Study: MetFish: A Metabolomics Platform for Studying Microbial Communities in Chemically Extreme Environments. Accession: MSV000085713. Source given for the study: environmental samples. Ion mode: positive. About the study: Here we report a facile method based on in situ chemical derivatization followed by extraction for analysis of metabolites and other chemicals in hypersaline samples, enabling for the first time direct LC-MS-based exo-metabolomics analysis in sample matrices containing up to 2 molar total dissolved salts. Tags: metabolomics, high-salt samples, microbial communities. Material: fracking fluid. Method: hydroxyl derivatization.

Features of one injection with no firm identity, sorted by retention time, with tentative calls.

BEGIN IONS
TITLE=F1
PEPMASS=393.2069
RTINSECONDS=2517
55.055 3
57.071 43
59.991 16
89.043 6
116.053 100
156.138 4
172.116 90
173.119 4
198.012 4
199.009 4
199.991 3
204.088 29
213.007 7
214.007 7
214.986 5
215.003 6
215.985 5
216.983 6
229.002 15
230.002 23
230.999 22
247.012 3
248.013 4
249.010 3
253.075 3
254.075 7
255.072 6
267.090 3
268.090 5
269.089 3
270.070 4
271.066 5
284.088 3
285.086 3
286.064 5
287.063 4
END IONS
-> C18H37N2OS3+; most likely C18H36N2OS3 as [M+H]+. No structure assigned. Confidence 0.84.
Structure candidates for C18H36N2OS3 [M+H]+, most likely first: 16% CCCCN(CCCC)C(=O)SSC(=S)N(CCCC)CCCC (in silico) | 3% CCCCN(CCCC)C(=S)S(=O)C(=S)N(CCCC)CCCC (in silico) | 81% other
Peak formulas, by exact mass: 57.071 C4H9+ | 59.991 CH2NS+ | 89.043 C4H9S+ | 116.053 C5H10NS+ | 172.116 C9H18NS+ | 204.088 C9H18NS2+

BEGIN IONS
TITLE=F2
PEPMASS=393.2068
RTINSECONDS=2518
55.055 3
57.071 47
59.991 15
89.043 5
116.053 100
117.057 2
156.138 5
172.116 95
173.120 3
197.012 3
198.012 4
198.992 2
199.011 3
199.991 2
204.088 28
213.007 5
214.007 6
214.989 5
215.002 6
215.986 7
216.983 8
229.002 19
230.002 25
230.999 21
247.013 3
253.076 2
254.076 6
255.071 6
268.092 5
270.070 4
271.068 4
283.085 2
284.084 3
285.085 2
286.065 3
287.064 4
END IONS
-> C18H37N2OS3+; most likely C18H36N2OS3 as [M+H]+. No structure assigned. Confidence 0.85.
Structure candidates for C18H36N2OS3 [M+H]+, most likely first: 16% CCCCN(CCCC)C(=O)SSC(=S)N(CCCC)CCCC (in silico) | 3% CCCCN(CCCC)C(=S)S(=O)C(=S)N(CCCC)CCCC (in silico) | 81% other
Peak formulas, by exact mass: 57.071 C4H9+ | 59.991 CH2NS+ | 89.043 C4H9S+ | 116.053 C5H10NS+ | 156.138 C9H18NO+ | 172.116 C9H18NS+ | 204.088 C9H18NS2+

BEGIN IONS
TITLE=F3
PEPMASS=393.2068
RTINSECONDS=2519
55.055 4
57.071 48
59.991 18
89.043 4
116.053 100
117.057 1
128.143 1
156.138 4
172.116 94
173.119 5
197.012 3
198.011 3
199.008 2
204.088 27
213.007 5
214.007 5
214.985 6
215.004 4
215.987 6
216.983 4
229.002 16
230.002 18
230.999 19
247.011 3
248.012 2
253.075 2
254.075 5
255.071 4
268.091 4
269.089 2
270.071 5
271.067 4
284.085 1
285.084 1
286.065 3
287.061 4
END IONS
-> C18H37N2OS3+; most likely C18H36N2OS3 as [M+H]+. No structure assigned. Confidence 0.86.
Structure candidates for C18H36N2OS3 [M+H]+, most likely first: 16% CCCCN(CCCC)C(=O)SSC(=S)N(CCCC)CCCC (in silico) | 3% CCCCN(CCCC)C(=S)S(=O)C(=S)N(CCCC)CCCC (in silico) | 81% other
Peak formulas, by exact mass: 57.071 C4H9+ | 59.991 CH2NS+ | 116.053 C5H10NS+ | 172.116 C9H18NS+ | 204.088 C9H18NS2+

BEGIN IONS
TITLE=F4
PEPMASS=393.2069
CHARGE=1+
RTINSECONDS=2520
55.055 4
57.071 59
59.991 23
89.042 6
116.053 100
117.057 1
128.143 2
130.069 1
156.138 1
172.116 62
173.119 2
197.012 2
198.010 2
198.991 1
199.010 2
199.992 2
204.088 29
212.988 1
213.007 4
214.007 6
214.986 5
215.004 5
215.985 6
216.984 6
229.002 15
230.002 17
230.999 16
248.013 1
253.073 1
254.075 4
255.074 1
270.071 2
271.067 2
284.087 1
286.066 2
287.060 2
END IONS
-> C18H37N2OS3+; most likely C18H36N2OS3 as [M+H]+. No structure assigned. Confidence 0.86.
Structure candidates for C18H36N2OS3 [M+H]+, most likely first: 16% CCCCN(CCCC)C(=O)SSC(=S)N(CCCC)CCCC (in silico) | 3% CCCCN(CCCC)C(=S)S(=O)C(=S)N(CCCC)CCCC (in silico) | 81% other
Peak formulas, by exact mass: 57.071 C4H9+ | 59.991 CH2NS+ | 89.042 C4H9S+ | 116.053 C5H10NS+ | 172.116 C9H18NS+ | 204.088 C9H18NS2+

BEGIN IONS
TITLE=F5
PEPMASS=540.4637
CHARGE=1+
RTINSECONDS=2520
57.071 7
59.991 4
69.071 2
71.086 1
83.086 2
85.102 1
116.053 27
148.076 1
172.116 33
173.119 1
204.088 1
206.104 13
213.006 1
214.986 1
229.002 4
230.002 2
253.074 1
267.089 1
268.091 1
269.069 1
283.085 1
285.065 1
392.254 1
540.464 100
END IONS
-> By mass alone: 69.071 C5H9+, 57.071 C4H9+.

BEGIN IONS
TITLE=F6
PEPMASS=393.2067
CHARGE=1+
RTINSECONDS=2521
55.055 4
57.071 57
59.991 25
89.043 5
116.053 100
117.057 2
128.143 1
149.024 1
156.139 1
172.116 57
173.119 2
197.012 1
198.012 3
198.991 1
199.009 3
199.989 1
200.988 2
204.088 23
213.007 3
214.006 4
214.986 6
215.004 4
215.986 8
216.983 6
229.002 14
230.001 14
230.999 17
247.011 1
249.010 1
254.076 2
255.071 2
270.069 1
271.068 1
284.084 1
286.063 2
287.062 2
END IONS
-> C18H37N2OS3+; most likely C18H36N2OS3 as [M+H]+. No structure assigned. Confidence 0.86.
Structure candidates for C18H36N2OS3 [M+H]+, most likely first: 16% CCCCN(CCCC)C(=O)SSC(=S)N(CCCC)CCCC (in silico) | 3% CCCCN(CCCC)C(=S)S(=O)C(=S)N(CCCC)CCCC (in silico) | 81% other
Peak formulas, by exact mass: 57.071 C4H9+ | 59.991 CH2NS+ | 89.043 C4H9S+ | 116.053 C5H10NS+ | 172.116 C9H18NS+ | 204.088 C9H18NS2+

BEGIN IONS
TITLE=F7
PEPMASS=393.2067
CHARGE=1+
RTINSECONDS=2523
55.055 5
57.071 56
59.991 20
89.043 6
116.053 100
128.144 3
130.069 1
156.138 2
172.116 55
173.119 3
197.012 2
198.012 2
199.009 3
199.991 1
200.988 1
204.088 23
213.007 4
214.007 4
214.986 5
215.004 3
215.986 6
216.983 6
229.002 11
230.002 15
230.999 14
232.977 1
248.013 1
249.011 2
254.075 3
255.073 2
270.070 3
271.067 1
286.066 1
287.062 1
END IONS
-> C18H37N2OS3+; most likely C18H36N2OS3 as [M+H]+. No structure assigned. Confidence 0.87.
Structure candidates for C18H36N2OS3 [M+H]+, most likely first: 16% CCCCN(CCCC)C(=O)SSC(=S)N(CCCC)CCCC (in silico) | 3% CCCCN(CCCC)C(=S)S(=O)C(=S)N(CCCC)CCCC (in silico) | 81% other
Peak formulas, by exact mass: 55.055 C4H7+ | 57.071 C4H9+ | 59.991 CH2NS+ | 89.043 C4H9S+ | 116.053 C5H10NS+ | 172.116 C9H18NS+ | 204.088 C9H18NS2+

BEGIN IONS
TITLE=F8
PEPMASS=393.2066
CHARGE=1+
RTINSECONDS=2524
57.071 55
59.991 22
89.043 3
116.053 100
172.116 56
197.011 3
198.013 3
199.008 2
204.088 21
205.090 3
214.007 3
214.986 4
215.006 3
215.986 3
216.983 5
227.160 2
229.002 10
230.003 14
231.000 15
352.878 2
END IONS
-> C18H37N2OS3+; most likely C18H36N2OS3 as [M+H]+. No structure assigned. Confidence 0.87.
Structure candidates for C18H36N2OS3 [M+H]+, most likely first: 16% CCCCN(CCCC)C(=O)SSC(=S)N(CCCC)CCCC (in silico) | 3% CCCCN(CCCC)C(=S)S(=O)C(=S)N(CCCC)CCCC (in silico) | 81% other
Peak formulas, by exact mass: 57.071 C4H9+ | 59.991 CH2NS+ | 116.053 C5H10NS+ | 172.116 C9H18NS+ | 204.088 C9H18NS2+

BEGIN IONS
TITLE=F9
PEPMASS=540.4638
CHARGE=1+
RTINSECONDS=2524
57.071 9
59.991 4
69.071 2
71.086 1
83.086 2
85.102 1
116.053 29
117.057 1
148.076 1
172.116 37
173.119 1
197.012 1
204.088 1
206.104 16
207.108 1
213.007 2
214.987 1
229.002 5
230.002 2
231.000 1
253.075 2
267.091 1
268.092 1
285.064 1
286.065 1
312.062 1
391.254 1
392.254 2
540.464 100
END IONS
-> By mass alone: 69.071 C5H9+, 57.071 C4H9+.

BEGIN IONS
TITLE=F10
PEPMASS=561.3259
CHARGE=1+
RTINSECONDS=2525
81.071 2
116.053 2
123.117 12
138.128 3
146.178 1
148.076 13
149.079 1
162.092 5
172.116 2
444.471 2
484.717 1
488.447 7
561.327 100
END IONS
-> By mass alone: 138.128 C9H16N+, 81.071 C6H9+.

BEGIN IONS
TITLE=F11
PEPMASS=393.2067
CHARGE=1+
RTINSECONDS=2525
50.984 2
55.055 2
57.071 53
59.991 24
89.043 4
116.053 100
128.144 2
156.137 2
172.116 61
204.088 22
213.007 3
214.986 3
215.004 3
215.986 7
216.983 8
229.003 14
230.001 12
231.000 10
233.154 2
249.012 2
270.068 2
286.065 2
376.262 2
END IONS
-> C18H37N2OS3+; most likely C18H36N2OS3 as [M+H]+. No structure assigned. Confidence 0.87.
Structure candidates for C18H36N2OS3 [M+H]+, most likely first: 16% CCCCN(CCCC)C(=O)SSC(=S)N(CCCC)CCCC (in silico) | 3% CCCCN(CCCC)C(=S)S(=O)C(=S)N(CCCC)CCCC (in silico) | 81% other
Peak formulas, by exact mass: 57.071 C4H9+ | 59.991 CH2NS+ | 116.053 C5H10NS+ | 172.116 C9H18NS+ | 204.088 C9H18NS2+

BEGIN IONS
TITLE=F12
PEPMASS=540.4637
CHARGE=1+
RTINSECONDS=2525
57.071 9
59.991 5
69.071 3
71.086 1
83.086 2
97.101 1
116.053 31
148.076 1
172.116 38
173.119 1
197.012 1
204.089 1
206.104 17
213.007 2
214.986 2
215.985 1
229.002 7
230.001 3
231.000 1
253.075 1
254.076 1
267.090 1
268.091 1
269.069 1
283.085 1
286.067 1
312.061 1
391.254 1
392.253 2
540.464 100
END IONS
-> By mass alone: 69.071 C5H9+, 57.071 C4H9+.

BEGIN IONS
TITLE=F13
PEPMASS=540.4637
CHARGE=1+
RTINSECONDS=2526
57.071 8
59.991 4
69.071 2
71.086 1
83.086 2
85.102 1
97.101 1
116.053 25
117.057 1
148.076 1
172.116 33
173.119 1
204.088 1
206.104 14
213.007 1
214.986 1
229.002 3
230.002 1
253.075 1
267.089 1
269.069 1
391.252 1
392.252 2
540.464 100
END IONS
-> Tentative formulas, best first: C33H66NS2+, score 0.79. If C33H66NS2+: main product ions: 206.104 C9H20NS2+, 172.116 C9H18NS+, 116.053 C5H10NS+, 83.086 C6H11+, 69.071 C5H9+, 59.991 CH2NS+, 57.071 C4H9+.

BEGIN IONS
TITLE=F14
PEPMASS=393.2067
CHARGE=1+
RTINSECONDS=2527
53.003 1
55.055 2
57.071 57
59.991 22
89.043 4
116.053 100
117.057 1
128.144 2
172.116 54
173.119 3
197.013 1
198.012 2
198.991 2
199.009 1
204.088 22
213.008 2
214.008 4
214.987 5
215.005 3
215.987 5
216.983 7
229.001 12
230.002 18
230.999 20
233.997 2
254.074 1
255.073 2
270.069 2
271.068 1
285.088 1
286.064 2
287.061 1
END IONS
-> C18H37N2OS3+; most likely C18H36N2OS3 as [M+H]+. No structure assigned. Confidence 0.86.
Structure candidates for C18H36N2OS3 [M+H]+, most likely first: 16% CCCCN(CCCC)C(=O)SSC(=S)N(CCCC)CCCC (in silico) | 3% CCCCN(CCCC)C(=S)S(=O)C(=S)N(CCCC)CCCC (in silico) | 81% other
Peak formulas, by exact mass: 57.071 C4H9+ | 59.991 CH2NS+ | 89.043 C4H9S+ | 116.053 C5H10NS+ | 172.116 C9H18NS+ | 204.088 C9H18NS2+

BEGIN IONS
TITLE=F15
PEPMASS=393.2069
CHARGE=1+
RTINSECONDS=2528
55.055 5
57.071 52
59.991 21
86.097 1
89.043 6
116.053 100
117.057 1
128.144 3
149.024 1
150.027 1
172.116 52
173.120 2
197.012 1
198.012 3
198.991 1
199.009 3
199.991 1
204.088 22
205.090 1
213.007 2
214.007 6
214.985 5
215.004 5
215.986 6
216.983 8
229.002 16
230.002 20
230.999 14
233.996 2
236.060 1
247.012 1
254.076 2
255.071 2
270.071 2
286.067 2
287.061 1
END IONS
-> C18H37N2OS3+; most likely C18H36N2OS3 as [M+H]+. No structure assigned. A better scan would help confirm this. Confidence 0.83.
Structure candidates for C18H36N2OS3 [M+H]+, most likely first: 13% CCCCN(CCCC)C(=O)SSC(=S)N(CCCC)CCCC (in silico) | 87% other
Peak formulas, by exact mass: 55.055 C4H7+ | 57.071 C4H9+ | 59.991 CH2NS+ | 89.043 C4H9S+ | 116.053 C5H10NS+ | 172.116 C9H18NS+ | 204.088 C9H18NS2+

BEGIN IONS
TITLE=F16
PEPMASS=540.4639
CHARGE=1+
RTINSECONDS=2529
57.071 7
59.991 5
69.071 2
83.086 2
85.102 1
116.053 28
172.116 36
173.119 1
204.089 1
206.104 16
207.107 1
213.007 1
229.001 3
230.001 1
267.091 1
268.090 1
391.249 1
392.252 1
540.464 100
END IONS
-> Tentative formulas, best first: C33H66NS2+, score 0.77. If C33H66NS2+: fragments: 206.104 C9H20NS2+, 172.116 C9H18NS+, 116.053 C5H10NS+, 83.086 C6H11+, 69.071 C5H9+, 59.991 CH2NS+, 57.071 C4H9+.
